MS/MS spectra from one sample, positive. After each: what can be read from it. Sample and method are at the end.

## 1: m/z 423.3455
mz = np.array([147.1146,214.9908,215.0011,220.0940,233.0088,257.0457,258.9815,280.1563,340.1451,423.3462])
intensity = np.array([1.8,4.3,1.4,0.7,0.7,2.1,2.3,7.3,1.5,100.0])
Tentative composition C24H48NaO4+. Another ion of the same compound would help confirm this. tR 3.5 min.

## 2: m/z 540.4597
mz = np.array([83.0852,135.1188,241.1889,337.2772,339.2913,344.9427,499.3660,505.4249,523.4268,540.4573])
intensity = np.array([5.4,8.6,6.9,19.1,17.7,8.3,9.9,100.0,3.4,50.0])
Tentative composition C32H62NO5+. tR 6.0 min.
Peaks:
  540.4573: C32H62NO5+ precursor
  505.4249: C32H57O4+
  339.2913: C21H39O3+
  337.2772: C21H37O3+
  83.0852: C6H11+

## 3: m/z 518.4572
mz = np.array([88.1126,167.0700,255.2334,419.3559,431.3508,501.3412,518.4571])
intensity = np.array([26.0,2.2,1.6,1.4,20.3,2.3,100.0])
Formula candidates: C33H60NO3+, score 0.67. The first would be C33H59NO3 as [M+H]+. Assuming C33H60NO3+: fragment formulas: 431.3508 C28H47O3+, 255.2334 C16H31O2+, 167.0700 C9H11O3+, 88.1126 C5H14N+. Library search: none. tR 5.3 min.

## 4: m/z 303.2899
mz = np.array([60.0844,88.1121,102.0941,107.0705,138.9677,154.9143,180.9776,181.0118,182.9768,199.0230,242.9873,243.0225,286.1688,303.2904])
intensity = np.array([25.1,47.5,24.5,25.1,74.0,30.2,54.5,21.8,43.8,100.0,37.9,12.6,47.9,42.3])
Tentative composition C18H39O3+. Another ion of the same compound would help confirm this. tR 2.8 min.

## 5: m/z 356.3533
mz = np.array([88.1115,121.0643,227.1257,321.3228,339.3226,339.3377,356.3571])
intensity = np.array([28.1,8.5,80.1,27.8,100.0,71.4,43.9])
Tentative composition C22H46NO2+. tR 5.1 min.

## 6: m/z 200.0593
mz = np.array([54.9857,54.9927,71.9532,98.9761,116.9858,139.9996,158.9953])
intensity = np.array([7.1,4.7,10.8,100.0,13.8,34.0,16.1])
Reads as calcium adduct ion (CaC7H14NO3+). tR 3.8 min.

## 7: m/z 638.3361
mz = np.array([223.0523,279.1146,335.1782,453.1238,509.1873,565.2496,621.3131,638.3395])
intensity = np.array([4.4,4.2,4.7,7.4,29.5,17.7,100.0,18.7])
Tentative composition C33H54NO7P2+. tR 4.5 min.
Peaks:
  638.3395: C33H54NO7P2+ precursor
  621.3131: C33H51O7P2+
  565.2496: C29H43O7P2+
  509.1873: C25H35O7P2+
  453.1238: C21H27O7P2+
Candidates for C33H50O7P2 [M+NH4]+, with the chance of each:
  CC(C)(C)c1ccc(OP2OCC3(CO2)COP(=O)(Oc2ccc(C(C)(C)C)cc2C(C)(C)C)OC3)c(C(C)(C)C)c1: 0.38
  none of these: 0.62

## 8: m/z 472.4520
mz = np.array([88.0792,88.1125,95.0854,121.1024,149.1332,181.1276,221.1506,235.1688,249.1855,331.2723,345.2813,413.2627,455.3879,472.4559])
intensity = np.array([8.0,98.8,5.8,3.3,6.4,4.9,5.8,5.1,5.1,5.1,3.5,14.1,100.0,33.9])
Fragments with one fitting formula: 149.1332 C11H17+, 88.1125 C5H14N+. No confident formula. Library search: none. tR 5.7 min.

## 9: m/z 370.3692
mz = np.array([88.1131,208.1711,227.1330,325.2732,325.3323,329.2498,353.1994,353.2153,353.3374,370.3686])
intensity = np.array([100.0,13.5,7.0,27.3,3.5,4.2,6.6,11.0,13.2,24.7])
Composition C23H48NO2+; not identified further. A better scan would help confirm this. tR 3.0 min.
Peaks:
  370.3686: C23H48NO2+ precursor
  88.1131: C5H14N+

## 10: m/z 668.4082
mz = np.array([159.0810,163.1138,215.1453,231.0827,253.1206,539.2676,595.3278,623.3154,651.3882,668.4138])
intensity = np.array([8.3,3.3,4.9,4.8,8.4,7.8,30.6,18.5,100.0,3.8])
Losses from the precursor: NH3 to 651.3882. Formula candidates: C32H63NO11P+, score 0.12. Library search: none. tR 5.2 min.

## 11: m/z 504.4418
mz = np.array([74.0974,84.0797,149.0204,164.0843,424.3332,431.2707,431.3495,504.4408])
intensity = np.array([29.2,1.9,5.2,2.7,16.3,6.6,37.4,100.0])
Fragments with one fitting formula: 84.0797 C5H10N+, 74.0974 C4H12N+. Formula candidates: C32H58NO3+, score 0.43. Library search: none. tR 5.3 min.

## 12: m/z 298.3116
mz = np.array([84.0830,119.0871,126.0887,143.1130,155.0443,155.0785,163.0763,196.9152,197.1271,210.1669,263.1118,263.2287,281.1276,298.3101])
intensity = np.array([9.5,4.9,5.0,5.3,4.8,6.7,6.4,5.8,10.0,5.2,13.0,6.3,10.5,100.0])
No confident formula. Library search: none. tR 3.6 min.

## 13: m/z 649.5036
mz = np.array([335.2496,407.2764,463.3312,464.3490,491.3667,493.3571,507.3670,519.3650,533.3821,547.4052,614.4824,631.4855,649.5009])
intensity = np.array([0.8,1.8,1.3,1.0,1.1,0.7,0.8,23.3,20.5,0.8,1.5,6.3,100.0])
Tentative composition C37H70NaO7+. tR 5.9 min.
Peaks:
  649.5009: C37H70NaO7+ precursor
  631.4855: C37H68NaO6+
  533.3821: C30H54NaO6+
  519.3650: C29H52NaO6+
  491.3667: C28H52NaO5+
  407.2764: C22H40NaO5+

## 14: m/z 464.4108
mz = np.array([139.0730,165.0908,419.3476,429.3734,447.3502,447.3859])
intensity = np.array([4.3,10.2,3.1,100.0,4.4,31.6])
Ion C29H54NO3+, likely [M+NH4]+ of C29H50O3; structure open. tR 5.4 min.
Peaks:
  447.3859: C29H51O3+
  429.3734: C29H49O2+
  165.0908: C10H13O2+
Candidates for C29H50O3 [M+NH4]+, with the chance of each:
  Tocopherylquinone, CC1=C(C)C(=O)C(CCC(C)(O)CCCC(C)CCCC(C)CCCC(C)C)=C(C)C1=O: 0.30
  Cc1c(C)c2c(c(C)c1O)CCC(C)(CCCC(C)CCCC(C)CCCC(C)(C)O)O2: 0.17
  Cc1c(O)c(C)c2c(c1CO)OC(C)(CCCC(C)CCCC(C)CCCC(C)C)CC2: 0.16
  CCCCCCCCCCCCCCCCC(C)(O)CCC1=C(C)C(=O)C(C)=C(C)C1=O: 0.08
  none of these: 0.29

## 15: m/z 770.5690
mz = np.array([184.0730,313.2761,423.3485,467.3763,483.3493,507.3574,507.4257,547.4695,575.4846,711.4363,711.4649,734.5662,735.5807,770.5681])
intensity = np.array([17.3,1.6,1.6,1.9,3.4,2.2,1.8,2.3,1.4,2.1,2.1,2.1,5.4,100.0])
Tentative composition C43H81NO8P+. tR 5.9 min.
Peaks:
  770.5681: C43H81NO8P+ precursor
  507.3574: C30H52O4P+
  467.3763: C28H51O5+
  423.3485: C26H47O4+
  313.2761: C19H37O3+
  184.0730: C5H15NO4P+

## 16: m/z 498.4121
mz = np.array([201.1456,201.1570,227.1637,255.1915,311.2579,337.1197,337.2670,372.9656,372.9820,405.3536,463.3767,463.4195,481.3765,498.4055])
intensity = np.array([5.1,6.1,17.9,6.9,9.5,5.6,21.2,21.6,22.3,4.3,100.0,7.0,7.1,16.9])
Tentative composition C29H56NO5+. tR 4.9 min.
Peaks:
  463.3767: C29H51O4+
  311.2579: C19H35O3+
  227.1637: C13H23O3+

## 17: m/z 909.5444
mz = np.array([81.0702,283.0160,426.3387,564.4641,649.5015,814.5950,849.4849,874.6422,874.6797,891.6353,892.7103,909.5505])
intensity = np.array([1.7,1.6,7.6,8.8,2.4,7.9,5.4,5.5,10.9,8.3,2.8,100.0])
Tentative composition C47H83NaO13P+. tR 6.0 min.
Peaks:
  909.5505: C47H83NaO13P+ precursor
  849.4849: C44H75NaO12P+
  81.0702: C6H9+

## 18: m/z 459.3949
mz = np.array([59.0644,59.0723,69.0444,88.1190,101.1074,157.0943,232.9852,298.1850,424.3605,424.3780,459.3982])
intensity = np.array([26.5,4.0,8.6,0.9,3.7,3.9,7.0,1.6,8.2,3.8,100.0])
Losses from the precursor: H2O + NH3 to 424.3605. Fragments with one fitting formula: 101.1074 C5H13N2+, 69.0444 C3H5N2+. No confident formula. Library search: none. tR 3.6 min.

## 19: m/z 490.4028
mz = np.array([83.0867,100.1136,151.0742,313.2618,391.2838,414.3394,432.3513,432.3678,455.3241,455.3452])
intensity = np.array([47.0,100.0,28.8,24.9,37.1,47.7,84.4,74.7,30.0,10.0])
Fragments with one fitting formula: 100.1136 C6H14N+, 83.0867 C6H11+. No confident formula. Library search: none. tR 3.3 min.

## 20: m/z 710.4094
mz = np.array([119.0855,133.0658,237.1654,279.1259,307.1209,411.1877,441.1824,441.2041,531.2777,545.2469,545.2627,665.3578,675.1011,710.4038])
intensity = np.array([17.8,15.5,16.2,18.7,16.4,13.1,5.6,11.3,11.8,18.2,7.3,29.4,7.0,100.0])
Losses from the precursor: C2H7N to 665.3578. Formula candidates: C37H60NO12+, score 0.11. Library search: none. tR 4.2 min.

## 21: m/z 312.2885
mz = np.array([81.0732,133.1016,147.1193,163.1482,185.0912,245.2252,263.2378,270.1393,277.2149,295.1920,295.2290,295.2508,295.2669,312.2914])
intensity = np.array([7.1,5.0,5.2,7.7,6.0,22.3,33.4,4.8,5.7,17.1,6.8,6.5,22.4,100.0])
Tentative composition C19H38NO2+. A better scan would help confirm this. tR 4.0 min.

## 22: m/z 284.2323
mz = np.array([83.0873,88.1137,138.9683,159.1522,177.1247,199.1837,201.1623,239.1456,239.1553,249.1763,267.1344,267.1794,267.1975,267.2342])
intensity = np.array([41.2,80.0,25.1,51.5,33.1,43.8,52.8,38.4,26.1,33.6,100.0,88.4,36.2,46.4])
Fragments with one fitting formula: 88.1137 C5H14N+, 83.0873 C6H11+. No confident formula. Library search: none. tR 4.3 min.

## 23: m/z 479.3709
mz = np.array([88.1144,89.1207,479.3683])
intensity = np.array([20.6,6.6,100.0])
Composition C27H52NaO5+; not identified further. Another ion of the same compound would help confirm this. tR 5.3 min.

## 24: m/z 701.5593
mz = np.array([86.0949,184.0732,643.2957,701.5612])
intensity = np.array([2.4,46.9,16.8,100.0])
Likely the lipid SM 34:2;O2 (C39H77N2O6P, [M+H]+). tR 5.1 min.
Peaks:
  701.5612: C39H78N2O6P+ precursor
  184.0732: C5H15NO4P+
  86.0949: C5H12N+

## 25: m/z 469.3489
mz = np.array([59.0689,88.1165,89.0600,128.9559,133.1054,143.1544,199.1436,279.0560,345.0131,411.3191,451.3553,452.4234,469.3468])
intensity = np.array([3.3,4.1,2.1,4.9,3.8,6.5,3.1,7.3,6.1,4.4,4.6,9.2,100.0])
Fragments with one fitting formula: 143.1544 C8H19N2+, 89.0600 C4H9O2+. Often a marker: 89.0600 (polyethylene glycol unit); isomers are possible. No confident formula. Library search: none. tR 4.4 min.

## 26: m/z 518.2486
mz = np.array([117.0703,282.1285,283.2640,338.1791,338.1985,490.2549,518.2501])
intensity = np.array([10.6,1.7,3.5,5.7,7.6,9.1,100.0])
Losses from the precursor: CO to 490.2549. Fragments with one fitting formula: 117.0703 C9H9+. Formula candidates: C24H41NO9P+, score 0.15. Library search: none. tR 3.1 min.

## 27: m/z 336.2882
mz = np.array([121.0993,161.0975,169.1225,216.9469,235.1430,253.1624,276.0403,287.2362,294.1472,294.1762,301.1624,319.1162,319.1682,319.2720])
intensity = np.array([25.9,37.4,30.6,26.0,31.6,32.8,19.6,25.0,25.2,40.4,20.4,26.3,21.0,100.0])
Tentative composition C21H38NO2+. tR 3.9 min.

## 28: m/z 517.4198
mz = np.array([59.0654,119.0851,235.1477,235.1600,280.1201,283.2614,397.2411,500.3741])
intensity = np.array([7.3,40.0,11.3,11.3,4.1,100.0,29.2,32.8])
Tentative composition C28H57N2O6+. Another ion of the same compound would help confirm this. tR 3.1 min.
Peaks:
  283.2614: C18H35O2+
  235.1477: C18H19+
  119.0851: C9H11+

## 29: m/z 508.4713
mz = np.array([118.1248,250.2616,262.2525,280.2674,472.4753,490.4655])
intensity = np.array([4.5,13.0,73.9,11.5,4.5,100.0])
Losses from the precursor: H2O to 490.4655. Formula candidates: C32H62NO3+, score 0.68. Assuming C32H62NO3+: main product ions: 490.4655 C32H60NO2+, 262.2525 C18H32N+. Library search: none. tR 5.5 min.

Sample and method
Organism: Homo sapiens
Treatment: vehicle control (untreated)
Material: white adipose tissue
Method: positive ion mode
Title: Metabolomics Workbench ST000675 - GNPS - Effects of rosiglitazone treatment on lipid composition
Repository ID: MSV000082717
